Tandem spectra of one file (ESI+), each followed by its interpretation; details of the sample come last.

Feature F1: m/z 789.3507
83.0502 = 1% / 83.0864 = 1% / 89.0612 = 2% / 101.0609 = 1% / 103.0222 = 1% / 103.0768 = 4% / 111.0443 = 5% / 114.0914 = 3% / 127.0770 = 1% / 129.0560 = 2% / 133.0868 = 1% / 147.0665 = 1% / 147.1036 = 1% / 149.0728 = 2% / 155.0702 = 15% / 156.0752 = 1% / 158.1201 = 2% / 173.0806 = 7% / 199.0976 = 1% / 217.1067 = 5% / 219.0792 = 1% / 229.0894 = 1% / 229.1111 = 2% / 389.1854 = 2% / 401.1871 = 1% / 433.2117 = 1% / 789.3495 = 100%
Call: By mass alone: 103.0768 C5H11O2+, 89.0612 C4H9O2+. No formula scored well. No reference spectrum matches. Retention 304 s.

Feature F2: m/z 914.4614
83.0496 = 7% = C5H7O+ / 97.0652 = 2% / 101.0601 = 2% / 111.0442 = 25% = C6H7O2+ / 112.0475 = 1% / 113.0598 = 1% / 115.0755 = 8% = C6H11O2+ / 127.0754 = 3% / 129.0546 = 11% = C6H9O3+ / 143.0702 = 8% = C7H11O3+ / 155.0701 = 100% / 156.0735 = 9% / 161.0806 = 11% = C7H13O4+ / 173.0807 = 22% = C8H13O4+ / 174.0841 = 2% / 187.0963 = 31% = C9H15O4+ / 188.0998 = 3% / 199.0963 = 3% / 217.1068 = 30% = C10H17O5+ / 218.1102 = 4% / 249.1330 = 5% = C11H21O6+ / 261.1329 = 6% = C12H21O6+ / 345.1552 = 2% / 389.1801 = 5% = C18H29O9+ / 403.1955 = 9% = C19H31O9+ / 404.1986 = 2% / 433.2064 = 22% = C20H33O10+ / 434.2095 = 5% / 450.1645 = 8% = C18H28NO12+ / 450.6662 = 4% / 451.1673 = 2% / 477.2313 = 2% / 605.2804 = 2% / 619.2974 = 2% / 649.3060 = 10% = C30H49O15+ / 650.3091 = 4%
Call: Ion C41H72NO21+, likely [M+NH4]+ of C41H68O21; structure open. Estimated probability 0.90. Retention 315 s.

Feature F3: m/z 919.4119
114.0925 = 1% / 155.0701 = 2% / 173.0829 = 1% = C8H13O4+ / 473.1985 = 1% / 543.2517 = 1% / 615.2725 = 1% = C22H47O19+ / 689.3143 = 1% = C25H53O21+ / 831.3859 = 1% / 919.4128 = 100% = C41H68NaO21+ (precursor)
Call: Ion C41H68NaO21+, likely [M+Na]+ of C41H68O21; structure open. Another ion of the same compound would help confirm this. Estimated probability 0.84. Retention 314 s.

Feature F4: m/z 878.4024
83.0496 = 5% = C5H7O+ / 107.0705 = 8% = C4H11O3+ / 111.0442 = 22% = C6H7O2+ / 114.0915 = 11% = C6H12NO+ / 129.0545 = 7% = C6H9O3+ / 149.0708 = 36% = C8H9N2O+ / 155.0701 = 100% / 156.0734 = 9% / 173.0807 = 30% = C8H13O4+ / 175.0502 = 6% = C9H7N2O2+ / 175.0866 = 9% / 193.0970 = 29% = C10H13N2O2+ / 213.1020 = 8% = C13H13N2O+ / 215.1177 = 6% = C13H15N2O+ / 217.1068 = 46% / 218.1099 = 5% / 219.0761 = 44% = C11H11N2O3+ / 231.1125 = 6% = C13H15N2O2+ / 241.0965 = 6% = C14H13N2O2+ / 255.1336 = 6% = C12H19N2O4+ / 259.1073 = 41% = C14H15N2O3+ / 260.1106 = 7% / 261.1332 = 10% / 281.1128 = 7% = C13H17N2O5+ / 303.1332 = 8% / 323.1134 = 13% / 365.1701 = 34% / 366.1733 = 7% / 433.2059 = 20% / 434.2099 = 5% / 435.1739 = 5% / 450.1642 = 5% / 539.2126 = 5% / 581.2701 = 9% / 861.3747 = 27% = C41H57N4O16+ / 862.3777 = 17% = C40H56N5O16+
Call: Best ion formula, uncertain: C41H60N5O16+. Estimated probability 0.58. Retention 314 s.

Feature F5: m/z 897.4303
83.0497 = 7% = C5H7O+ / 83.0867 = 1% / 97.0651 = 2% / 101.0600 = 2% / 111.0443 = 22% = C6H7O2+ / 112.0488 = 1% / 115.0756 = 6% = C6H11O2+ / 127.0754 = 3% / 129.0546 = 11% = C6H9O3+ / 143.0702 = 7% = C7H11O3+ / 155.0701 = 100% / 156.0736 = 9% / 161.0806 = 9% = C7H13O4+ / 173.0807 = 21% = C8H13O4+ / 174.0839 = 2% / 187.0963 = 29% = C9H15O4+ / 188.0996 = 3% / 199.0964 = 3% / 217.1068 = 30% = C10H17O5+ / 218.1101 = 4% / 249.1330 = 3% / 261.1328 = 7% = C12H21O6+ / 345.1556 = 1% / 371.1763 = 1% / 389.1799 = 5% = C18H29O9+ / 403.1956 = 9% = C19H31O9+ / 404.2003 = 1% / 433.2063 = 19% = C20H33O10+ / 434.2091 = 5% / 450.1656 = 2% / 450.6758 = 1% / 477.2320 = 2% / 605.2779 = 2% / 619.2926 = 2% / 649.3052 = 8% = C30H49O15+ / 650.3109 = 3%
Call: Best ion formula, uncertain: C41H69O21+. Another ion of the same compound would help confirm this. Estimated probability 0.77. Retention 316 s.

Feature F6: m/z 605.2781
83.0496 = 8% = C5H7O+ / 83.0860 = 2% / 89.0601 = 3% / 101.0599 = 4% / 103.0756 = 3% / 111.0442 = 18% = C6H7O2+ / 113.0596 = 2% / 123.0917 = 11% / 124.0953 = 1% / 127.0753 = 5% = C7H11O2+ / 129.0546 = 7% = C6H9O3+ / 149.0708 = 14% / 155.0701 = 100% / 156.0734 = 8% / 163.1229 = 3% / 167.0812 = 4% / 173.0807 = 43% = C8H13O4+ / 174.0840 = 4% / 193.0981 = 1% / 199.0960 = 3% / 207.1127 = 4% / 217.1068 = 39% = C10H17O5+ / 218.1100 = 5% / 219.0761 = 2% / 233.0920 = 3% / 261.1328 = 3% / 297.1342 = 2% / 315.1444 = 2% / 323.1124 = 2% / 345.1537 = 2% / 355.1761 = 1% / 389.1800 = 5% = C18H29O9+ / 390.1838 = 1% / 433.2070 = 2% / 561.2531 = 2% / 605.2798 = 14% = C28H45O14+ (precursor)
Call: Best ion formula, uncertain: C28H45O14+. This scan alone may not settle the call. Estimated probability 0.68. Retention 306 s.

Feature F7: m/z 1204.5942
83.0496 = 6% = C5H7O+ / 83.0859 = 1% / 89.0237 = 1% / 89.0602 = 1% / 101.0600 = 2% / 111.0442 = 15% = C6H7O2+ / 113.0598 = 2% / 127.0753 = 4% = C7H11O2+ / 129.0546 = 5% = C6H9O3+ / 137.0597 = 1% / 155.0700 = 100% / 156.0734 = 8% / 173.0806 = 25% = C8H13O4+ / 174.0839 = 2% / 199.0962 = 3% / 217.1067 = 30% = C10H17O5+ / 218.1100 = 3% / 261.1327 = 9% = C12H21O6+ / 262.1363 = 1% / 345.1535 = 2% / 389.1798 = 7% = C18H29O9+ / 390.1824 = 1% / 433.2061 = 17% / 434.2095 = 4% / 477.2318 = 4% / 605.2805 = 2% / 649.3055 = 11% / 650.3084 = 4% / 693.3329 = 2% / 865.4050 = 5% = C40H65O20+ / 866.4077 = 2% / 1081.5059 = 1% / 1082.5066 = 1%
Call: Ion C54H94NO28+, likely [M+NH4]+ of C54H90O28; structure open. Estimated probability 0.77. Retention 312 s.

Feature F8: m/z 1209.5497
111.0447 = 1% = C6H7O2+ / 155.0700 = 4% / 156.0740 = 1% / 173.0819 = 1% = C8H13O4+ / 217.1082 = 1% = C10H17O5+ / 327.1436 = 1% / 473.1991 = 3% / 543.2407 = 3% / 689.2968 = 4% / 690.3072 = 2% / 759.3384 = 4% / 905.3950 = 2% / 906.4166 = 1% / 975.4394 = 2% / 976.4318 = 1% / 1121.4968 = 1% / 1209.5493 = 100% = C54H90NaO28+ (precursor)
Call: Ion C54H90NaO28+, likely [M+Na]+ of C54H90O28; structure open. Another ion of the same compound would help confirm this. Estimated probability 0.71. Retention 312 s.

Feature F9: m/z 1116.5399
83.0496 = 6% = C5H7O+ / 83.0861 = 1% / 85.0651 = 1% / 101.0600 = 2% / 111.0442 = 16% = C6H7O2+ / 113.0598 = 2% / 127.0754 = 4% / 129.0546 = 5% = C6H9O3+ / 137.0598 = 1% / 155.0701 = 100% / 156.0734 = 9% / 173.0807 = 36% = C8H13O4+ / 174.0841 = 3% / 199.0961 = 3% / 217.1067 = 35% = C10H17O5+ / 218.1101 = 4% / 261.1329 = 7% = C12H21O6+ / 345.1539 = 3% / 389.1800 = 11% = C18H29O9+ / 390.1830 = 2% / 433.2063 = 20% = C20H33O10+ / 434.2094 = 5% / 477.2324 = 2% / 561.2543 = 1% / 605.2794 = 4% / 606.2831 = 1% / 649.3057 = 12% = C30H49O15+ / 650.3087 = 4% / 821.3811 = 2% / 865.4039 = 4% = C40H65O20+ / 866.4059 = 2% / 1081.5011 = 1% / 1082.5074 = 1%
Call: Best ion formula, uncertain: C50H86NO26+. Estimated probability 0.67. Retention 312 s.

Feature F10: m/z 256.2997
144.1746 = 14% = C9H22N+ / 145.1781 = 2% / 256.2994 = 100% = C17H38N+ (precursor)
Call: Ion formula C17H38N+; adduct and structure open. Likely class: Organonitrogen compounds. Estimated probability 1.00. Retention 307 s.

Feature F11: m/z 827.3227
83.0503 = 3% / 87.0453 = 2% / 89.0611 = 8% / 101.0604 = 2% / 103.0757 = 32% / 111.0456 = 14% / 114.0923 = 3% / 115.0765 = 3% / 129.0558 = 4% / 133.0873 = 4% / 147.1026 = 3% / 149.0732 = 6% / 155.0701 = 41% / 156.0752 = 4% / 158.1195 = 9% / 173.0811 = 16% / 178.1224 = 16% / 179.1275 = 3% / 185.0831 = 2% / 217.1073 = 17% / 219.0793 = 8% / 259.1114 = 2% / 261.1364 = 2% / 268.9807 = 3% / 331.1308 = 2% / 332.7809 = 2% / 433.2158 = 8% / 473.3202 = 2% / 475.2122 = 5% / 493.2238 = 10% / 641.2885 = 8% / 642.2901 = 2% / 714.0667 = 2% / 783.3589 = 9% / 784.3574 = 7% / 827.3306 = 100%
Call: By mass alone: 158.1195 C8H16NO2+, 111.0456 C6H7O2+, 89.0611 C4H9O2+. Commonly read as 89.0611 (polyethylene glycol unit), though other structures fit. No formula scored well. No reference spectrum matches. Retention 320 s.

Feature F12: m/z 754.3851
83.0497 = 5% = C5H7O+ / 83.0861 = 1% / 85.0652 = 1% / 89.0602 = 2% / 101.0600 = 2% / 111.0443 = 14% = C6H7O2+ / 113.0599 = 2% / 127.0754 = 4% = C7H11O2+ / 129.0547 = 5% = C6H9O3+ / 137.0596 = 2% / 155.0701 = 100% / 156.0735 = 9% / 173.0807 = 28% = C8H13O4+ / 174.0840 = 3% / 199.0963 = 3% / 217.1068 = 28% = C10H17O5+ / 218.1102 = 3% / 243.1225 = 1% / 261.1329 = 10% = C12H21O6+ / 262.1366 = 1% / 345.1539 = 2% / 389.1801 = 6% = C18H29O9+ / 390.1834 = 1% / 433.2064 = 9% = C20H33O10+ / 434.2097 = 2% / 477.2327 = 2% / 605.2798 = 4% / 606.2828 = 1% / 649.3055 = 8% = C30H49O15+ / 650.3086 = 3% / 693.3322 = 16% = C32H53O16+ / 694.3350 = 7% / 695.3376 = 1%
Call: Ion C34H60NO17+, likely [M+NH4]+ of C34H56O17; structure open. Estimated probability 0.84. Retention 308 s.

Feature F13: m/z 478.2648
83.0497 = 8% = C5H7O+ / 83.0868 = 5% = C6H11+ / 89.0611 = 8% = C4H9O2+ / 99.0452 = 2% / 100.0531 = 4% / 100.0766 = 2% / 101.0611 = 5% = C5H9O2+ / 103.0767 = 6% = C5H11O2+ / 111.0444 = 22% = C6H7O2+ / 113.0608 = 2% / 114.0929 = 4% / 123.0930 = 2% / 127.0767 = 2% / 129.0563 = 7% = C6H9O3+ / 133.0874 = 2% / 149.0728 = 6% / 155.0702 = 100% / 156.0758 = 8% / 173.0808 = 39% = C8H13O4+ / 174.0862 = 3% / 193.0997 = 4% = C15H13+ / 203.0841 = 3% / 208.1052 = 7% / 217.1070 = 28% = C10H17O5+ / 218.1132 = 4% / 219.0796 = 5% = C16H11O+ / 251.0843 = 7% = C20H11+ / 261.1377 = 5% / 273.0694 = 4% / 345.1602 = 4% / 361.1236 = 3% / 389.1806 = 10% = C18H29O9+ / 433.1502 = 3% / 433.2066 = 74% = C20H33O10+ / 434.2129 = 6% / 478.2683 = 10% = C22H40NO10+ (precursor)
Call: Ion C22H40NO10+, likely [M+NH4]+ of C22H36O10; structure open. This scan alone may not settle the call. Estimated probability 0.78. Retention 304 s.

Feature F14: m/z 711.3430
83.0497 = 6% = C5H7O+ / 83.0860 = 4% / 89.0601 = 2% / 101.0600 = 3% / 111.0442 = 18% = C6H7O2+ / 113.0598 = 2% / 127.0754 = 4% / 129.0546 = 8% = C6H9O3+ / 155.0701 = 100% / 156.0735 = 10% / 173.0807 = 38% = C8H13O4+ / 174.0840 = 3% / 185.0805 = 1% / 199.0962 = 4% / 217.1068 = 42% = C10H17O5+ / 218.1102 = 6% / 219.0762 = 3% / 261.1328 = 12% = C12H21O6+ / 262.1364 = 2% / 345.1538 = 3% / 388.1566 = 3% / 388.6575 = 1% / 389.1802 = 11% = C18H29O9+ / 390.1830 = 3% / 401.1801 = 9% = C19H29O9+ / 402.1839 = 2% / 433.2061 = 16% = C20H33O10+ / 434.2100 = 4% / 477.2328 = 3% / 567.2556 = 2% / 605.2796 = 5% = C28H45O14+ / 606.2836 = 2% / 649.3055 = 6% = C30H49O15+ / 650.3091 = 4% / 693.3303 = 5% = C32H53O16+ / 694.3347 = 3%
Call: Best ion formula, uncertain: C32H55O17+. Estimated probability 0.55. Retention 308 s.

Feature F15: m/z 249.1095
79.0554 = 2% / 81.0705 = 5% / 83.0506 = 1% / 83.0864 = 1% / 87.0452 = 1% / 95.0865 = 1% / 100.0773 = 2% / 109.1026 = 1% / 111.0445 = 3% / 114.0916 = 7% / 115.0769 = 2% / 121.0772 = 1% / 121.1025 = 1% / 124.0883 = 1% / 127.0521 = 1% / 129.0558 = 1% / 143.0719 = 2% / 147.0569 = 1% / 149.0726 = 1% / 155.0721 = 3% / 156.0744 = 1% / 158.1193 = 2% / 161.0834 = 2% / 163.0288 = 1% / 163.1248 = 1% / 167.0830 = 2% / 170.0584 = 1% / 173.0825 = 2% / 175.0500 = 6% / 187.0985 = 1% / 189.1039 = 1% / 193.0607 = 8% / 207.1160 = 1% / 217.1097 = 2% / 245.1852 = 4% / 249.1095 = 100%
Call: Best ion formula, uncertain: C12H18NaO4+. This scan alone may not settle the call. Retention 315 s.

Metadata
Organism or sample type: Homo sapiens
MS platform: Q Exactive
Study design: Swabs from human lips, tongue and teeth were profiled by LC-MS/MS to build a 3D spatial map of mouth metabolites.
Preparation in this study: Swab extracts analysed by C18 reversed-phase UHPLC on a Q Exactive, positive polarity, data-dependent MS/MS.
Material: mouth swab
Method: C18 RP-UHPLC, Q Exactive, positive mode
Dataset: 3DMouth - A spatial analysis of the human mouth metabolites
